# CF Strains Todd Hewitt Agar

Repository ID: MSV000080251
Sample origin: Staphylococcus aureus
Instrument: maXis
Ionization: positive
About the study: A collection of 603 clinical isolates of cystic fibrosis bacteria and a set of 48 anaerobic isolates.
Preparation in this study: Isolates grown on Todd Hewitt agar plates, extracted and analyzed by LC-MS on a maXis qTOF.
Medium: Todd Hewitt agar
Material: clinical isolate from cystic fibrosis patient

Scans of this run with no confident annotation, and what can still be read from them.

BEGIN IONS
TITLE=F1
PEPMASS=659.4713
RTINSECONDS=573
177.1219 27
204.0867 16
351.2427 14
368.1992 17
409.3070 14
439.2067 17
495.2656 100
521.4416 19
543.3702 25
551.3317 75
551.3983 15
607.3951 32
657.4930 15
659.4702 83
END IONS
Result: Ion formula probably C34H68NaO10+. Another ion of the same compound would help confirm this. Some main peaks are unassigned, so the spectrum may be mixed.

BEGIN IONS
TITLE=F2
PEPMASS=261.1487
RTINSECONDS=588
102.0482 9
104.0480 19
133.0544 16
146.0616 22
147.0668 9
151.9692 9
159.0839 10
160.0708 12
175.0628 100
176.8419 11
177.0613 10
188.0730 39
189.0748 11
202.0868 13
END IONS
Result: Ion formula probably C16H21O3+. A better scan would help confirm this. Some main peaks are unassigned, so the spectrum may be mixed.

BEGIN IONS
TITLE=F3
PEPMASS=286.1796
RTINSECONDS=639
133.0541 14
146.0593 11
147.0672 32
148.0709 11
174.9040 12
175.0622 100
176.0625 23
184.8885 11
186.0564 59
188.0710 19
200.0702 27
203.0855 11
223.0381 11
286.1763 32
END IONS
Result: Likely formula C18H23NO2 ([M+H]+, ion C18H24NO2+).

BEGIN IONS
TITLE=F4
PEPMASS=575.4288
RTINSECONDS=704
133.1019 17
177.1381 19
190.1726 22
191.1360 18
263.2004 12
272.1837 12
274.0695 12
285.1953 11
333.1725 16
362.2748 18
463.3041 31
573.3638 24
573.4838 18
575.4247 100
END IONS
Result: By mass alone: 133.1019 C10H13+.

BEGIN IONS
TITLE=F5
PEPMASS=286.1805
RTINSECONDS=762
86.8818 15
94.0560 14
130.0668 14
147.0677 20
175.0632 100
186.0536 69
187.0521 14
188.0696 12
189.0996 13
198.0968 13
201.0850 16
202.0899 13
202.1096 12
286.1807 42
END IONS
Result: Likely formula C18H23NO2 ([M+H]+, ion C18H24NO2+). Confidence 0.84.
Possible structures for C18H23NO2 [M+H]+ (probability): 1-hydroxy-2-(non-1-en-1-yl)quinolin-4-one, CCCCCCCC=Cc1cc(=O)c2ccccc2n1O 0.14 | not listed 0.86
Annotated peaks: m/z 186.0536 C11H8NO2+ | m/z 188.0696 C11H10NO2+ (loss of C7H14) | m/z 286.1807 C18H24NO2+ precursor

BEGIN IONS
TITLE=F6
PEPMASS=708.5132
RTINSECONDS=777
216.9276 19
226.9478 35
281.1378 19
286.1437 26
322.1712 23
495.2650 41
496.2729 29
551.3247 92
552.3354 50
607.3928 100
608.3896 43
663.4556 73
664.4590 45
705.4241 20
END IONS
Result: Losses from the precursor: C2H7N to 663.4556.

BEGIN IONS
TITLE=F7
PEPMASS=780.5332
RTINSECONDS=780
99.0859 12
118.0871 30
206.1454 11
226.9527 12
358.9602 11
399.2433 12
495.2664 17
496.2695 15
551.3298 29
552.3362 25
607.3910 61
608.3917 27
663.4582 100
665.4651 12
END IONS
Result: By mass alone: 118.0871 C5H12NO2+.
